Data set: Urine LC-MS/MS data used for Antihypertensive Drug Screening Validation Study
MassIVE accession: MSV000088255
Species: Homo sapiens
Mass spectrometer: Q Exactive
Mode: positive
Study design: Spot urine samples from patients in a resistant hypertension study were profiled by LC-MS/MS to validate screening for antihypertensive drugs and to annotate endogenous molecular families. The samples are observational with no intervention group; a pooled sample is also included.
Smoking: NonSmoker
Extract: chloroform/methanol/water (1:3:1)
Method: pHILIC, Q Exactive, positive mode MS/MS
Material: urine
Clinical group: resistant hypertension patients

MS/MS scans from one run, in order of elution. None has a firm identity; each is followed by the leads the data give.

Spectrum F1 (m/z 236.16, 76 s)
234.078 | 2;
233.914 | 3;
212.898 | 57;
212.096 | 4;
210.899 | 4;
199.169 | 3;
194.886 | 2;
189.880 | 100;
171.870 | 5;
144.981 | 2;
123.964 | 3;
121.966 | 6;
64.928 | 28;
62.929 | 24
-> Likely inorganic or metal-containing ion.

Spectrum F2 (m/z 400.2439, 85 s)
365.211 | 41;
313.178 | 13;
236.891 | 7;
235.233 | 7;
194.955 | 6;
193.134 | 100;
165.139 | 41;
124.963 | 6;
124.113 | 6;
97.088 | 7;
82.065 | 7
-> Low-mass fragments fit 165.139 C10H17N2+, 82.065 C5H8N+. No confident formula. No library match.

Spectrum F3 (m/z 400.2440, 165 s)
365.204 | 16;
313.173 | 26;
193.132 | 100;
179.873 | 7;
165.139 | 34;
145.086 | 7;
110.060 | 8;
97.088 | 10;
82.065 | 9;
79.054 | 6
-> Low-mass fragments fit 165.139 C10H17N2+, 145.086 C7H13O3+, 110.060 C6H8NO+, 82.065 C5H8N+, 79.054 C6H7+. No confident formula. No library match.

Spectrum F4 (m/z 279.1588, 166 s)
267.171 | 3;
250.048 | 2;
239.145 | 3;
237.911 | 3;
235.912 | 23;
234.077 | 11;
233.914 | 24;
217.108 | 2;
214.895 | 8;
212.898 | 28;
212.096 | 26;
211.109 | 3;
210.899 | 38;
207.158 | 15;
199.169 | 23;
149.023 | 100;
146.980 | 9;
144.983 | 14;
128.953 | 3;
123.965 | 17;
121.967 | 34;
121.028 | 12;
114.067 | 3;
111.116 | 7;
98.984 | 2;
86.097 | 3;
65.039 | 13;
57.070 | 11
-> Low-mass fragments fit 121.028 C7H5O2+, 111.116 C8H15+, 65.039 C5H5+, 57.070 C4H9+. No confident formula. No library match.

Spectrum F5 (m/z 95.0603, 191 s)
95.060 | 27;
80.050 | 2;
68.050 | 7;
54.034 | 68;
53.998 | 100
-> Low-mass fragments fit 68.050 C4H6N+, 54.034 C3H4N+. No confident formula. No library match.

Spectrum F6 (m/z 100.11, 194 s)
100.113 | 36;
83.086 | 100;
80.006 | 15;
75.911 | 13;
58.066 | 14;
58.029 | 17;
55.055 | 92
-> No confident formula. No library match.

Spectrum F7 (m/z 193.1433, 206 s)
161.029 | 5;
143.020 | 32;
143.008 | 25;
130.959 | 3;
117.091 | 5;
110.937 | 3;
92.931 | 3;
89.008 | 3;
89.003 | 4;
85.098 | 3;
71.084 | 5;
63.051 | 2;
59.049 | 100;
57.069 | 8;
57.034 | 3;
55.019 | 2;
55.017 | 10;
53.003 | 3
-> Low-mass fragments fit 117.091 C6H13O2+, 59.049 C3H7O+. No confident formula. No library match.

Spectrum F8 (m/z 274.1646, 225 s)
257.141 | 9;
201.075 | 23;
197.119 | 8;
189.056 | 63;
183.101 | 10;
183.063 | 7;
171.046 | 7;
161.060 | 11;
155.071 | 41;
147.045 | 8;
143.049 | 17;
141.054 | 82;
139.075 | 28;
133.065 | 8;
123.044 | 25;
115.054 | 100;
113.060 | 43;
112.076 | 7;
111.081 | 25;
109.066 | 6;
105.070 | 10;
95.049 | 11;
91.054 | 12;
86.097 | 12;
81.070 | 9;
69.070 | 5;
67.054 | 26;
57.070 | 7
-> Low-mass fragments fit 155.071 C8H11O3+, 141.054 C7H9O3+, 113.060 C6H9O2+, 112.076 C6H10NO+, 111.081 C7H11O+, 105.070 C8H9+, 95.049 C6H7O+, 86.097 C5H12N+, 81.070 C6H9+, 69.070 C5H9+, 67.054 C5H7+, 57.070 C4H9+. No confident formula. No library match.

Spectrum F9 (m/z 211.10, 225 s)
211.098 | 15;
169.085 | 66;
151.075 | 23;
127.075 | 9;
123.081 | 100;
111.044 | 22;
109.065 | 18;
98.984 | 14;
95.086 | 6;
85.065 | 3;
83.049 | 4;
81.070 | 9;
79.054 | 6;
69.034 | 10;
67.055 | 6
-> Low-mass fragments fit 95.086 C7H11+, 81.070 C6H9+, 79.054 C6H7+, 67.055 C5H7+. No confident formula. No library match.

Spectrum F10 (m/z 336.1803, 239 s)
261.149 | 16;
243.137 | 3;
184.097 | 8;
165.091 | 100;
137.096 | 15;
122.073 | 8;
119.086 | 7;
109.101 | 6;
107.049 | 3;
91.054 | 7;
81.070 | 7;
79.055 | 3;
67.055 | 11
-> Low-mass fragments fit 137.096 C9H13O+, 119.086 C9H11+, 109.101 C8H13+, 91.054 C7H7+, 81.070 C6H9+, 67.055 C5H7+. No confident formula. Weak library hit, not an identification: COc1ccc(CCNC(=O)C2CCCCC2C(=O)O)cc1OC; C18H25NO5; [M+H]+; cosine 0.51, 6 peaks.

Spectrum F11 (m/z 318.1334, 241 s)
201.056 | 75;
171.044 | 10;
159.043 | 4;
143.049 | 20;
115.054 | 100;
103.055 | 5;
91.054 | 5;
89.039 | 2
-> Low-mass fragments fit 143.049 C10H7O+, 115.054 C9H7+, 103.055 C8H7+. No confident formula. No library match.

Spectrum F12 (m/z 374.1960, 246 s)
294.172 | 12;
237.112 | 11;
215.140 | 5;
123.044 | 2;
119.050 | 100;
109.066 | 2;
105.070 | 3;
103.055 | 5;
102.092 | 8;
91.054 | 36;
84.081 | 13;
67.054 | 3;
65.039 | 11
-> Low-mass fragments fit 102.092 C5H12NO+, 91.054 C7H7+, 84.081 C5H10N+, 65.039 C5H5+. Commonly read as 91.054 (benzyl or tropylium), though other structures fit. No confident formula. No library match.

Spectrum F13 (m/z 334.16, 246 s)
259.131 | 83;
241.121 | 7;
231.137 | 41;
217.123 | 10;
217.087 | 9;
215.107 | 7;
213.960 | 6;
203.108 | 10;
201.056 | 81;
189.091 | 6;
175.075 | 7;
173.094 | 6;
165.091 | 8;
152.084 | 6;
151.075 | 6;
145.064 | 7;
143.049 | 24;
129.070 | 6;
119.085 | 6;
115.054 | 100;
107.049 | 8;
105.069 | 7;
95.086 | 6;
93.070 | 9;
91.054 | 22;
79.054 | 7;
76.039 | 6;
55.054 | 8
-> Low-mass fragments fit 143.049 C10H7O+, 129.070 C10H9+, 119.085 C9H11+, 115.054 C9H7+, 107.049 C7H7O+, 95.086 C7H11+, 93.070 C7H9+, 91.054 C7H7+, 79.054 C6H7+, 76.039 C2H6NO2+, 55.054 C4H7+. Commonly read as 91.054 (benzyl or tropylium), though other structures fit. No confident formula. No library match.

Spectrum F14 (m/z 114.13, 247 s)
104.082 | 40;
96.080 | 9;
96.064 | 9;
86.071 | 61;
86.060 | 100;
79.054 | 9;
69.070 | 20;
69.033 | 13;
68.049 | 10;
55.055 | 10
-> Low-mass fragments fit 55.055 C4H7+. No confident formula. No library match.

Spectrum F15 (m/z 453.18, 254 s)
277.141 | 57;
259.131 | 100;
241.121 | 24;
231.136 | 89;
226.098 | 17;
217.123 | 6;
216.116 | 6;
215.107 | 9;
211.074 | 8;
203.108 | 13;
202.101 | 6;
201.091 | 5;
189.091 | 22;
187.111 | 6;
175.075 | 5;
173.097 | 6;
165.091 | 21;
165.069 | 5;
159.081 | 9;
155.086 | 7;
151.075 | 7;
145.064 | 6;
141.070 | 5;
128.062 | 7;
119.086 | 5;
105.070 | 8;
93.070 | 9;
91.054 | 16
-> Low-mass fragments fit 155.086 C12H11+, 141.070 C11H9+, 119.086 C9H11+, 105.070 C8H9+, 93.070 C7H9+, 91.054 C7H7+. Commonly read as 91.054 (benzyl or tropylium), though other structures fit. No confident formula. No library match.

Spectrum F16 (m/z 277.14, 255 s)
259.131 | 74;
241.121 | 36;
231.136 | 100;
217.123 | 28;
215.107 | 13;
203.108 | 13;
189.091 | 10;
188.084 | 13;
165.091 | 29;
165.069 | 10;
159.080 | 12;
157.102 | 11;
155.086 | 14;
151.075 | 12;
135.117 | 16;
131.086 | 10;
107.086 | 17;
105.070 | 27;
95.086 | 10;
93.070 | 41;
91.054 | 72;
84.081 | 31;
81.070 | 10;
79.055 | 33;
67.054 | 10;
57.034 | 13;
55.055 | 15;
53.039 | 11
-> Low-mass fragments fit 135.117 C10H15+, 107.086 C8H11+, 105.070 C8H9+, 95.086 C7H11+, 93.070 C7H9+, 91.054 C7H7+, 84.081 C5H10N+, 81.070 C6H9+, 79.055 C6H7+, 67.054 C5H7+, 57.034 C3H5O+, 55.055 C4H7+, 53.039 C4H5+. Commonly read as 91.054 (benzyl or tropylium), 84.081 (lysine or pipecolate immonium), though other structures fit. No confident formula. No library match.

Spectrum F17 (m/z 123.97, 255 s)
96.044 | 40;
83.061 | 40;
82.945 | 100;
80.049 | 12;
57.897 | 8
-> No confident formula. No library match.

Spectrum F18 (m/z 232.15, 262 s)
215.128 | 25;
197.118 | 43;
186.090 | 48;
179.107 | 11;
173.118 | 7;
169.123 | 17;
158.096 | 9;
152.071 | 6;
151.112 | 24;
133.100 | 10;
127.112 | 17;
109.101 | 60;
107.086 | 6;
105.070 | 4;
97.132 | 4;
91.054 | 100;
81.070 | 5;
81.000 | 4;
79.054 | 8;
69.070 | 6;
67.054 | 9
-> No confident formula. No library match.

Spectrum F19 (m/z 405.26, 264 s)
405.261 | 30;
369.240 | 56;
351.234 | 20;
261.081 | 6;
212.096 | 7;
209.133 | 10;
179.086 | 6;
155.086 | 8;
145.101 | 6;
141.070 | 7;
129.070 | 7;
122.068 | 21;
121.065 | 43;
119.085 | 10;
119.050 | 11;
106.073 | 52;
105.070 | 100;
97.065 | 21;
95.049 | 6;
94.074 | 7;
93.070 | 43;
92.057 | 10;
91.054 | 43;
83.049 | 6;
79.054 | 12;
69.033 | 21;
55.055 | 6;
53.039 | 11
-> Low-mass fragments fit 155.086 C12H11+, 145.101 C11H13+, 141.070 C11H9+, 129.070 C10H9+, 121.065 C8H9O+, 119.085 C9H11+, 105.070 C8H9+, 97.065 C6H9O+, 95.049 C6H7O+, 93.070 C7H9+, 91.054 C7H7+, 83.049 C5H7O+, 79.054 C6H7+, 69.033 C4H5O+, 55.055 C4H7+, 53.039 C4H5+. Commonly read as 91.054 (benzyl or tropylium), though other structures fit. No confident formula. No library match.
